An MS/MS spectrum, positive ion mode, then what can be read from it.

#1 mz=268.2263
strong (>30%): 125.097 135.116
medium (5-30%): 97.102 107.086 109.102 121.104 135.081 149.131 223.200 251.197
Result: Best ion formula, uncertain: C16H30NO2+. Retention time: 5.4 min.
Peaks: 135.116 C10H15+ (C6H15NO2 lost) | 135.081 C9H11O+ (C7H19NO lost) | 125.097 C8H13O+ (C8H17NO lost) | 109.102 C8H13+ (C8H17NO2 lost) | 107.086 C8H11+ (C8H19NO2 lost) | 97.102 C7H13+ (C9H17NO2 lost)
Chance of each structure for C16H26O2 [M+NH4]+: Sclareolide, CC1(C)CCCC2(C)C1CCC1(C)OC(=O)CC12 (0.06) | COC(=O)C1C(C)=CCC2C(C)(C)CCCC12C (0.04) | other (0.90)

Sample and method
Organism: Bacillus subtilis
Instrument: maXis
Run type: standard
Strain: EA-CB0015
Title: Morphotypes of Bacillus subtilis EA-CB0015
Keywords: Bacillus subtilis, Morphotype B. subtilis
Accession: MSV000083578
